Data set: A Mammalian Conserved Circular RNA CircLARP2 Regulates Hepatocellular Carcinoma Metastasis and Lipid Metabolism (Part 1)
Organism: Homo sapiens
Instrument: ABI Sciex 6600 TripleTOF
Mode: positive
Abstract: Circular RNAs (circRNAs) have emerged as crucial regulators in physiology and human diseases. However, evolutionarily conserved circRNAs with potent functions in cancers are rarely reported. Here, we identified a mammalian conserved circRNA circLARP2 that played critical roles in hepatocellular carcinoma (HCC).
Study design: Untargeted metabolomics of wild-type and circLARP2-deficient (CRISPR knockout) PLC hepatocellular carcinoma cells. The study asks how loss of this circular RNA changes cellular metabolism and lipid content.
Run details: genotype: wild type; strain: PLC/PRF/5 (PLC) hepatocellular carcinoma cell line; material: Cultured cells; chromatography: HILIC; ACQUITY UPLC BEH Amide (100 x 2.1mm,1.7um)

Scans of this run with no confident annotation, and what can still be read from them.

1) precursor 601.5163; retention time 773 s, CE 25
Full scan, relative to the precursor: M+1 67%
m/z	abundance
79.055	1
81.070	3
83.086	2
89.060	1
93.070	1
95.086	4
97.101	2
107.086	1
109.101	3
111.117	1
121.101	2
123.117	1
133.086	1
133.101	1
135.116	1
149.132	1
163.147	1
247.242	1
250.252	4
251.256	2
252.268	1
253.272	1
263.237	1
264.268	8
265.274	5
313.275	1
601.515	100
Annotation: By mass alone: 135.116 C10H15+, 133.086 C6H13O3+, 123.117 C9H15+, 121.101 C9H13+, 111.117 C8H15+, 109.101 C8H13+, 107.086 C8H11+, 97.101 C7H13+, 95.086 C7H11+, 93.070 C7H9+, 89.060 C4H9O2+, 83.086 C6H11+, 81.070 C6H9+, 79.055 C6H7+.

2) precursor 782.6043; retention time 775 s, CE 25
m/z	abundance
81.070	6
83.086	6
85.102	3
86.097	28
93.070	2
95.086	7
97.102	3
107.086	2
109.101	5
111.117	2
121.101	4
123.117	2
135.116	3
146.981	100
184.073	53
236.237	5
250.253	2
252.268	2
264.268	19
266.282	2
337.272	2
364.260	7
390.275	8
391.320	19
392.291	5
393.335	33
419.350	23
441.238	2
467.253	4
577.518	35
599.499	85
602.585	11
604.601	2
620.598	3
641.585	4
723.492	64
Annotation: Ion formula probably C45H85NO7P+. The spectrum may be mixed.

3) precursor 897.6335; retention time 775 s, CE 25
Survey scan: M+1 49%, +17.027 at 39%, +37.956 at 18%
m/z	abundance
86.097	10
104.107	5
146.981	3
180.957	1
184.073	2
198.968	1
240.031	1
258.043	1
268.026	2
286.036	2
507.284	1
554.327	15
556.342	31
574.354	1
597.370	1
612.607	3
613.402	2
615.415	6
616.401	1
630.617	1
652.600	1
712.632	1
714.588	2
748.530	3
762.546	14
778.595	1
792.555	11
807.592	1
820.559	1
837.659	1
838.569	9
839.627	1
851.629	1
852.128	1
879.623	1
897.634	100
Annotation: By mass alone: 104.107 C5H14NO+, 86.097 C5H12N+. Commonly read as 104.107 (choline), though other structures fit.

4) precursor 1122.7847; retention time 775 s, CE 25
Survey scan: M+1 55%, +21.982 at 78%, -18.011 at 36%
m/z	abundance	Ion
250.252	12	C17H32N+
252.268	8	C17H34N+
264.268	100	C18H34N+
268.263	1
278.284	2
282.278	12	C18H36NO+
354.372	3
588.605	4
600.606	15
602.623	3
618.617	54	C41H80NO2+
780.669	4
942.720	6
1104.773	7
Annotation: Likely formula C59H111NO18 ([M+H]+, ion C59H112NO18+). Class: Sphingolipids. Confidence 0.99.
Possible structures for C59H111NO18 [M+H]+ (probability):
CCCCCCCCCCCCCC=CC(O)C(COC1OC(CO)C(OC2OC(CO)C(OC3OC(CO)C(O)C(O)C3O)C(O)C2O)C(O)C1O)NC(=O)CCCCCCCCCCCCCCCCCCCCCC: 12%
iGb3Cer d18:1/23:0, CCCCCCCCCCCCCC=CC(O)C(COC1OC(CO)C(OC2OC(CO)C(O)C(OC3OC(CO)C(O)C(O)C3O)C2O)C(O)C1O)NC(=O)CCCCCCCCCCCCCCCCCCCCCC: 10%
CCCCCCCCCCCCCC=CC(O)C(COC1OC(COC2OC(CO)C(OC3OC(CO)C(O)C(O)C3O)C(O)C2O)C(O)C(O)C1O)NC(=O)CCCCCCCCCCCCCCCCCCCCCC (in silico): 9%
CCCCCCCCCCCCCCC=CC(O)C(COC1OC(COC2OC(CO)C(OC3OC(CO)C(O)C(O)C3O)C(O)C2O)C(O)C(O)C1O)NC(=O)CCCCCCCCCCCCCCCCCCCCC: 3%
none of these: 66%

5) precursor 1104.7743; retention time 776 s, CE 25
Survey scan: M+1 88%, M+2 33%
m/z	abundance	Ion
85.029	3
91.039	2
97.029	2
127.039	2
145.049	2
238.253	1
247.242	1
250.252	13	C17H32N+
252.268	9	C17H34N+
264.268	100	C18H34N+
268.263	1
278.284	2
282.278	10	C18H36NO+
354.373	3
588.606	3
600.606	17
602.622	9
618.617	24	C41H80NO2+
780.669	3
942.721	4
1104.774	22	C59H110NO17+ precursor
Annotation: [M+H-H2O]+ of C59H111NO18; a weak lead is iGb3Cer d18:1/23:0, CCCCCCCCCCCCCC=CC(O)C(COC1OC(CO)C(OC2OC(CO)C(O)C(OC3OC(CO)C(O)C(O)C3O)C2O)C(O)C1O)NC(=O)CCCCCCCCCCCCCCCCCCCCCC or something close to it. Confidence 0.53.
Possible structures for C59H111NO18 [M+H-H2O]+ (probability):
CCCCCCCCCCCCCC=CC(O)C(COC1OC(CO)C(OC2OC(CO)C(OC3OC(CO)C(O)C(O)C3O)C(O)C2O)C(O)C1O)NC(=O)CCCCCCCCCCCCCCCCCCCCCC: 12%
iGb3Cer d18:1/23:0, CCCCCCCCCCCCCC=CC(O)C(COC1OC(CO)C(OC2OC(CO)C(O)C(OC3OC(CO)C(O)C(O)C3O)C2O)C(O)C1O)NC(=O)CCCCCCCCCCCCCCCCCCCCCC: 7%
none of these: 81%

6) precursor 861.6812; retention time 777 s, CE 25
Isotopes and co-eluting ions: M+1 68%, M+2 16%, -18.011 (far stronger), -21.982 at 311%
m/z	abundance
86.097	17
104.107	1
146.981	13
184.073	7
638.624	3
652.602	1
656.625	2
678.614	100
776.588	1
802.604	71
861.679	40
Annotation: Ion formula probably C49H95N2NaO6P+. Another ion of the same compound would help confirm this.

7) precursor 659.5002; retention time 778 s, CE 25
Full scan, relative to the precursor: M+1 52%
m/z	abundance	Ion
79.054	8	C6H7+
81.070	71	C6H9+
83.086	74	C6H11+
85.102	16	C6H13+
93.070	13	C7H9+
95.086	100	C7H11+
97.065	5	C6H9O+
97.101	73	C7H13+
99.080	6	C6H11O+
107.085	14	C8H11+
109.101	67	C8H13+
111.117	31	C8H15+
113.096	10	C7H13O+
121.101	36	C9H13+
123.117	27	C9H15+
125.132	10	C9H17+
133.085	5
135.116	37	C10H15+
137.133	17	C10H17+
141.127	8	C9H17O+
149.132	20	C11H17+
151.148	5	C11H19+
163.148	10	C12H19+
165.163	7	C12H21+
177.163	4
191.178	5
247.242	10	C18H31+
264.269	11
265.250	19
275.272	8
292.300	5
293.281	35
303.302	6
321.210	11
321.314	25
339.220	11
Annotation: Ion formula probably C39H72KO5+.

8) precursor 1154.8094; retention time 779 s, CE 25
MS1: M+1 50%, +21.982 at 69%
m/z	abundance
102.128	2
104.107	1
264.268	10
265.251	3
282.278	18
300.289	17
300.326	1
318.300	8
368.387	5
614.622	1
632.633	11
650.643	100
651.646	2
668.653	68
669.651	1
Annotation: Ion formula probably C60H116NO19+.

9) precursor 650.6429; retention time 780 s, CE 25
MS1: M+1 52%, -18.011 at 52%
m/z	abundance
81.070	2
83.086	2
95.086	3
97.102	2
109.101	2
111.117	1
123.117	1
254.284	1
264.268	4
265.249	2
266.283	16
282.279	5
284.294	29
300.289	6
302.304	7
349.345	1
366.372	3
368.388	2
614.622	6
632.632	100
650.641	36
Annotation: Composition C42H84NO3+; not identified further.

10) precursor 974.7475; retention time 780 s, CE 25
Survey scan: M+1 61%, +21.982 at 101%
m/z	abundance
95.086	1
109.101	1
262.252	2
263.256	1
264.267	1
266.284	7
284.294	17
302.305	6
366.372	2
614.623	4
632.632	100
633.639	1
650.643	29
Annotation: Composition C54H104NO13+; not identified further.

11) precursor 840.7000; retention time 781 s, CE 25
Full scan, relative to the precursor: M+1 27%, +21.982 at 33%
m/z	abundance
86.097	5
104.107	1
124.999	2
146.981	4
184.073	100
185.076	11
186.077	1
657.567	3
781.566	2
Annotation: Likely the lipid SM 44:3;O2 (C49H95N2O6P, [M+H]+). The selected precursor is its M+1 isotope peak. Confidence 0.79.

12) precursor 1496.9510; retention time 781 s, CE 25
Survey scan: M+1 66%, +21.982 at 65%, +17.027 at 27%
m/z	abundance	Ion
84.045	1
86.097	1
96.044	2
98.060	1
104.107	1
126.055	13	C6H8NO2+
127.039	1
138.055	7	C7H8NO2+
144.065	10	C6H10NO3+
167.033	1
168.065	5	C8H10NO3+
186.076	35	C8H12NO4+
204.086	100	C8H14NO5+
222.096	2
256.080	1
264.268	12
274.091	16	C11H16NO7+
280.299	3
282.278	1
292.102	9	C11H18NO8+
292.299	34
310.310	3
366.138	11
630.653	1
642.653	7
644.667	2
660.664	26
822.714	8
984.770	3
1187.849	3
Annotation: [M+H]+ of C75H137N3O26; a weak lead is GM2 d20:1/24:0, CCCCCCCCCCCCCCCC=CC(O)C(COC1OC(CO)C(OC2OC(CO)C(OC3OC(CO)C(O)C(O)C3NC(C)=O)C(OC3(C(=O)O)CC(O)C(NC(C)=O)C(C(O)C(O)CO)O3)C2O)C(O)C1O)NC(=O)CCCCCCCCCCCCCCCCCCCCCCC or something close to it. Confidence 0.52.
Possible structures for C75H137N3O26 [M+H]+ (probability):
GM2 d20:1/24:0, CCCCCCCCCCCCCCCC=CC(O)C(COC1OC(CO)C(OC2OC(CO)C(OC3OC(CO)C(O)C(O)C3NC(C)=O)C(OC3(C(=O)O)CC(O)C(NC(C)=O)C(C(O)C(O)CO)O3)C2O)C(O)C1O)NC(=O)CCCCCCCCCCCCCCCCCCCCCCC: 40%
GM2 d18:1/26:0, CCCCCCCCCCCCCC=CC(O)C(COC1OC(CO)C(OC2OC(CO)C(OC3OC(CO)C(O)C(O)C3NC(C)=O)C(OC3(C(=O)O)CC(O)C(NC(C)=O)C(C(O)C(O)CO)O3)C2O)C(O)C1O)NC(=O)CCCCCCCCCCCCCCCCCCCCCCCCC: 10%
none of these: 50%

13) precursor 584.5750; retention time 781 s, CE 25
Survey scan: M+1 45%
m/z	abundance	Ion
236.237	100	C16H30N+
250.253	7	C17H32N+
264.268	68	C18H34N+
584.575	23	C40H74NO+ precursor
Annotation: A weak lead: Cer 40:2;O2, C40H77NO3, [M+H-2H2O]+. Confidence 0.56.

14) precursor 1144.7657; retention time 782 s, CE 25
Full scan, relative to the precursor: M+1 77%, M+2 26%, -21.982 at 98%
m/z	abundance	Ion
264.268	2	C18H34N+
292.299	1	C20H38N+
640.638	1
658.648	1
982.714	10	C53H101NNaO13+ (C6H10O5 lost)
1144.766	100	C59H111NNaO18+ precursor
Annotation: Likely formula C59H111NO18 ([M+Na]+, ion C59H111NNaO18+). Confidence 0.73.
Possible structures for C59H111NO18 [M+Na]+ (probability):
CCCCCCCCCCCCCC=CC(O)C(COC1OC(CO)C(OC2OC(CO)C(OC3OC(CO)C(O)C(O)C3O)C(O)C2O)C(O)C1O)NC(=O)CCCCCCCCCCCCCCCCCCCCCC: 12%
CCCCCCCCCCCCCCC=CC(O)C(COC1OC(COC2OC(CO)C(OC3OC(CO)C(O)C(O)C3O)C(O)C2O)C(O)C(O)C1O)NC(=O)CCCCCCCCCCCCCCCCCCCCC: 11%
CCCCCCCCCCCCCCCC=CC(O)C(COC1OC(CO)C(OC2OC(CO)C(OC3OC(CO)C(O)C(O)C3O)C(O)C2O)C(O)C1O)NC(=O)CCCCCCCCCCCCCCCCCCCC: 4%
CCCCCCCCCCCCCCCCCCCCCC(=O)NC(COC1OC(COC2OC(COC3OC(CO)C(O)C(O)C3O)C(O)C(O)C2O)C(O)C(O)C1O)C(O)C=CCCCCCCCCCCCC(C)C: 3%
none of these: 70%

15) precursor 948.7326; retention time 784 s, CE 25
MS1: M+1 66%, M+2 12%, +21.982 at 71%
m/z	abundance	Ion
266.283	7	C18H36N+
284.294	17	C18H38NO+
302.305	7	C18H40NO2+
340.357	8	C22H46NO+
588.607	4
606.617	100	C40H80NO2+
607.618	2
624.627	35
Annotation: A weak lead: Hex2Cer 40:0;O2, C52H101NO13, [M+H]+. Confidence 0.56.

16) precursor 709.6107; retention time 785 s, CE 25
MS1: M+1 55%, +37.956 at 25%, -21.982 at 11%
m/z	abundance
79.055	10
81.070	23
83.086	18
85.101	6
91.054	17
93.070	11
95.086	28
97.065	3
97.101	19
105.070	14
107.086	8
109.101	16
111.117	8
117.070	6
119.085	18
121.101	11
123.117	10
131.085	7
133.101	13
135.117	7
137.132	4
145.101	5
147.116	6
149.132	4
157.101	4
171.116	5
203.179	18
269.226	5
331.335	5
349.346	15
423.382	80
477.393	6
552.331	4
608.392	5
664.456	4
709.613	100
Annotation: By mass alone: 149.132 C11H17+, 147.116 C11H15+, 145.101 C11H13+, 137.132 C10H17+, 135.117 C10H15+, 133.101 C10H13+, 131.085 C10H11+, 123.117 C9H15+, 121.101 C9H13+, 119.085 C9H11+, 117.070 C9H9+, 111.117 C8H15+, 109.101 C8H13+, 107.086 C8H11+, 105.070 C8H9+, 97.101 C7H13+, 95.086 C7H11+, 93.070 C7H9+, 91.054 C7H7+, 85.101 C6H13+, 83.086 C6H11+, 81.070 C6H9+, 79.055 C6H7+. Commonly read as 91.054 (benzyl or tropylium), though other structures fit.
